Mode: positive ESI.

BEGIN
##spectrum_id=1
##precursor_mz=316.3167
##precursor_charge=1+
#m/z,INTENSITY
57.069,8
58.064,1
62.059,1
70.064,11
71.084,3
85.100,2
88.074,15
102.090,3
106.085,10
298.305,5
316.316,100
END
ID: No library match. Formula: undetermined. Precursor loses H2O to 298.305. By mass alone: 57.069 C4H9+. Observed at 6.7 min.

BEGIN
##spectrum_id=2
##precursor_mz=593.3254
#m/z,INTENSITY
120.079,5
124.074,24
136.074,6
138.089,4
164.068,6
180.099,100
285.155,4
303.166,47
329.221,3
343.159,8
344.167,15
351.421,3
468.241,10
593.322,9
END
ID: Best ion formula, uncertain: C33H43N4O6+. The selected precursor is its M+2 isotope peak. Observed at 6.4 min.

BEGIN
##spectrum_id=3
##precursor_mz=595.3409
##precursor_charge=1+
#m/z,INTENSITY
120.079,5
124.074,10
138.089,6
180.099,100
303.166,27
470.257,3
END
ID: Best ion formula, uncertain: C33H45N4O6+. The selected precursor is its M+2 isotope peak. Observed at 6.4 min.

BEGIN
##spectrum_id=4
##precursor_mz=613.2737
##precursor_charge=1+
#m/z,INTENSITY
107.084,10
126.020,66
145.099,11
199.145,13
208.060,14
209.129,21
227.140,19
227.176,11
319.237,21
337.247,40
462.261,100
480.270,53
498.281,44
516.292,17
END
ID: Best ion formula, uncertain: C26H47N2O10S2+. The selected precursor is its M+2 isotope peak. Observed at 6.5 min.

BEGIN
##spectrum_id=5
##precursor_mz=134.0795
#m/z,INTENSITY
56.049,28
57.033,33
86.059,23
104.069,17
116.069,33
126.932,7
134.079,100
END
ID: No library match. Formula: undetermined. Precursor loses H2O to 116.069, CH2O to 104.069. By mass alone: 57.033 C3H5O+, 56.049 C3H6N+. Observed at 6.5 min.

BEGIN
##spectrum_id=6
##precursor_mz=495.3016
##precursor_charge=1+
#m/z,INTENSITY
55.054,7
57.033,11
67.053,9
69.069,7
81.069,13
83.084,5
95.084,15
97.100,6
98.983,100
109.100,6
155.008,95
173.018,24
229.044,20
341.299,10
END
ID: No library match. Formula: undetermined. By mass alone: 57.033 C3H5O+, 55.054 C4H7+. Observed at 6.7 min.

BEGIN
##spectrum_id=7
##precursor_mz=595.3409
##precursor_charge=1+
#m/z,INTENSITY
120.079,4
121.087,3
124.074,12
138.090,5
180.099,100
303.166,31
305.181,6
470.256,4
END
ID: C33H45N4O6+; most likely C33H44N4O6 as [M+H]+. No structure assigned. The selected precursor is its M+2 isotope peak. Observed at 6.7 min.

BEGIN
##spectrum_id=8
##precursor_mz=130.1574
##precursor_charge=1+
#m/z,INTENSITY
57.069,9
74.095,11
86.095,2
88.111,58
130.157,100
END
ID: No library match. Formula: undetermined. Precursor loses C3H6 to 88.111, C4H8 to 74.095. By mass alone: 57.069 C4H9+. Observed at 6.7 min.

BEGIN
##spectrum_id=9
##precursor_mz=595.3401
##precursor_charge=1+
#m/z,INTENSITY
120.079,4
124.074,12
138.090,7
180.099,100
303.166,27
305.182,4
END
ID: Best ion formula, uncertain: C33H45N4O6+. The selected precursor is its M+2 isotope peak. Observed at 6.5 min.

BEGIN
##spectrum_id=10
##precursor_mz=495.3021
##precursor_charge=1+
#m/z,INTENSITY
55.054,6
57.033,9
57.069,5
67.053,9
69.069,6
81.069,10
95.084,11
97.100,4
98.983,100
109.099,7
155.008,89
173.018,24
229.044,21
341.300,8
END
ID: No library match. Formula: undetermined. By mass alone: 57.069 C4H9+, 55.054 C4H7+. Observed at 6.6 min.

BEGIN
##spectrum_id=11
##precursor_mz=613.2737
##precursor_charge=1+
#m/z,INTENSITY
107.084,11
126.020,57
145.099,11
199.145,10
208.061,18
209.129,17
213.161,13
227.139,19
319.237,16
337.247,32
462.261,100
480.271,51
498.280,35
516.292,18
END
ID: Best ion formula, uncertain: C26H47N2O10S2+. The selected precursor is its M+2 isotope peak. Observed at 6.6 min.

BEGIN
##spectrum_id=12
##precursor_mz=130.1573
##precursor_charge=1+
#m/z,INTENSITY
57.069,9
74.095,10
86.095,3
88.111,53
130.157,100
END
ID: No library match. Formula: undetermined. Precursor loses C3H6 to 88.111, C4H8 to 74.095. By mass alone: 57.069 C4H9+. Observed at 6.6 min.

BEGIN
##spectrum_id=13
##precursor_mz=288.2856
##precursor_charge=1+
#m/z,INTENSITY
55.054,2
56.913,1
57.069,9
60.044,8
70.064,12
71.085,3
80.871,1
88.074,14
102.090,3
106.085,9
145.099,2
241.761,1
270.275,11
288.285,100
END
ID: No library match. Formula: undetermined. Precursor loses H2O to 270.275. By mass alone: 55.054 C4H7+. Observed at 6.6 min.

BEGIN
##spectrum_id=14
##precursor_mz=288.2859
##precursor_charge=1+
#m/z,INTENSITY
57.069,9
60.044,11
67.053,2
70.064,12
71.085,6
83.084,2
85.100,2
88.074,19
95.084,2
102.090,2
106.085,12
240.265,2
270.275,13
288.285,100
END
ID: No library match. Formula: undetermined. Precursor loses H2O to 270.275. By mass alone: 57.069 C4H9+. Observed at 6.4 min.

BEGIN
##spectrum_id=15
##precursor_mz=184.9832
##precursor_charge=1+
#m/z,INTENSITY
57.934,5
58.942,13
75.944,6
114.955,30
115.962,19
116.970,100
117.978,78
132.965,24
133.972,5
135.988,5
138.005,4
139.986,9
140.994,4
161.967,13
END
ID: Reads as inorganic or metal-containing ion. Observed at 6.5 min.

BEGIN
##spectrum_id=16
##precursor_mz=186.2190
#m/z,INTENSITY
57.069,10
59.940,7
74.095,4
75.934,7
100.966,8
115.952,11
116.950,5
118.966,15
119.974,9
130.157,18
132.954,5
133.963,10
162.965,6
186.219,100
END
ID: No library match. Formula: undetermined. Precursor loses C4H8 to 130.157. Observed at 6.5 min.

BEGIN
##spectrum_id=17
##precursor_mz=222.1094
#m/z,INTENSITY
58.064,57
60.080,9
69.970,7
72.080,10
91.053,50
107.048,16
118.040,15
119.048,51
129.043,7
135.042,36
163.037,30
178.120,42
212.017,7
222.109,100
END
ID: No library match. Formula: undetermined. Precursor loses CO2 to 178.120, C3H9N to 163.037. Observed at 6.6 min.

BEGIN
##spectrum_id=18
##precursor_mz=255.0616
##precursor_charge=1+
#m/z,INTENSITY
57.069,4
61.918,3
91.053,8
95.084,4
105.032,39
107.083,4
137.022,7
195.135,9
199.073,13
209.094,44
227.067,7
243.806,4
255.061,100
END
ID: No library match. Formula: undetermined. Precursor loses CO to 227.067. By mass alone: 57.069 C4H9+. Observed at 6.7 min.

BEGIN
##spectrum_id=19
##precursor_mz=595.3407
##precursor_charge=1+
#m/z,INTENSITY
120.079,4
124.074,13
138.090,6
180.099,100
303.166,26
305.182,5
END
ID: Tentatively Urobilinogen, CCC1=C(C)C(Cc2[nH]c(Cc3[nH]c(CC4NC(=O)C(C)=C4CC)c(C)c3CCC(=O)O)c(CCC(=O)O)c2C)NC1=O (C33H44N4O6, [M+H]+). Class: Tetrapyrroles and derivatives. The selected precursor is its M+2 isotope peak. Observed at 6.6 min.

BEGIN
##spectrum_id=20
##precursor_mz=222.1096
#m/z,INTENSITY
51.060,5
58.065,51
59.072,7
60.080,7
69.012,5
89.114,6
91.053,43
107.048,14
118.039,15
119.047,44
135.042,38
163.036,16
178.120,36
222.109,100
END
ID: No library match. Formula: undetermined. Precursor loses CO2 to 178.120, C3H9N to 163.036. By mass alone: 58.065 C3H8N+. Observed at 6.6 min.

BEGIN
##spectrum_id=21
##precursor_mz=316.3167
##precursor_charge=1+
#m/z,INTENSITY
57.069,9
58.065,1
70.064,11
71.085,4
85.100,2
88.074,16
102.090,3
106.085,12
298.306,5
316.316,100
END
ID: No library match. Formula: undetermined. Precursor loses H2O to 298.306. By mass alone: 57.069 C4H9+. Observed at 6.6 min.

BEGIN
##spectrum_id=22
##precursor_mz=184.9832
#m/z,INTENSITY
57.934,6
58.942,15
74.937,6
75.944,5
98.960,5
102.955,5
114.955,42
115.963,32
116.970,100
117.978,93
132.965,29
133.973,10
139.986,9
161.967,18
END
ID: Reads as inorganic or metal-containing ion. Observed at 6.6 min.

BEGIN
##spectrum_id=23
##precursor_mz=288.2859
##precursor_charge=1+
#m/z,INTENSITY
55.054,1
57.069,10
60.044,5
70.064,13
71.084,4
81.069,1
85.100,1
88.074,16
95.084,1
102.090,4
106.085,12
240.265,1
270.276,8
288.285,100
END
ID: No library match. Formula: undetermined. Precursor loses H2O to 270.276. By mass alone: 57.069 C4H9+, 55.054 C4H7+. Observed at 6.5 min.

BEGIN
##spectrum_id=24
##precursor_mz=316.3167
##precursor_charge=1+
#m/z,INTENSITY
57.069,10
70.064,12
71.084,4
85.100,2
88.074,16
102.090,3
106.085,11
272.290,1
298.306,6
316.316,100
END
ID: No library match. Formula: undetermined. Precursor loses H2O to 298.306. By mass alone: 57.069 C4H9+. Observed at 6.5 min.

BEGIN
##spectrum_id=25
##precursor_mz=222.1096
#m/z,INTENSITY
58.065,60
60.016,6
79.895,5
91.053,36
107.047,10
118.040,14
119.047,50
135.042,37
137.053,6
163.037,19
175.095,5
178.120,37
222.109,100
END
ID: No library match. Formula: undetermined. Precursor loses CO2 to 178.120, C3H9N to 163.037. By mass alone: 58.065 C3H8N+. Observed at 6.5 min.

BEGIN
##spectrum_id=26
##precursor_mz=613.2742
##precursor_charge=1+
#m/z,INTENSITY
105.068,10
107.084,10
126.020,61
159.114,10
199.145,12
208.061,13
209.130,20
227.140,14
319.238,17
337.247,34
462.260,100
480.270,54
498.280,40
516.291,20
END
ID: C26H47N2O10S2+; most likely C26H43NO10S2 as [M+NH4]+. No structure assigned. The selected precursor is its M+2 isotope peak. Observed at 6.4 min.

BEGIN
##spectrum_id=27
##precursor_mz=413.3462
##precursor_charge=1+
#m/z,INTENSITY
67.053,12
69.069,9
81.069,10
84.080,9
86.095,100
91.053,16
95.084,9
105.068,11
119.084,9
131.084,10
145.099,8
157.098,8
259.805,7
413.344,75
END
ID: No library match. Formula: undetermined. By mass alone: 157.098 C7H13N2O2+. Observed at 6.6 min.

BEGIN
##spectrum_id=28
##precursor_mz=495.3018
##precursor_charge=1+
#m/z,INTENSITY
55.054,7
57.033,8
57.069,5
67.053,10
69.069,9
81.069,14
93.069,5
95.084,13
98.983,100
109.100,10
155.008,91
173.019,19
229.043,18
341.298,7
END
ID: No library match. Formula: undetermined. By mass alone: 57.033 C3H5O+, 55.054 C4H7+. Observed at 6.5 min.

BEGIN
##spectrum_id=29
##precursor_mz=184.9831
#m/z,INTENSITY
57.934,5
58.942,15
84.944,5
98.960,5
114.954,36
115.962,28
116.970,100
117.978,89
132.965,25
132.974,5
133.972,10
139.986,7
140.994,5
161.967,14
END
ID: Reads as inorganic or metal-containing ion. Observed at 6.6 min.

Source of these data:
Organism or sample type: Mus musculus
Mass spectrometer: Q Exactive
Run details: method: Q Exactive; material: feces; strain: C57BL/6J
Study: Hyperglycemic Gut Antibiotic Resilience
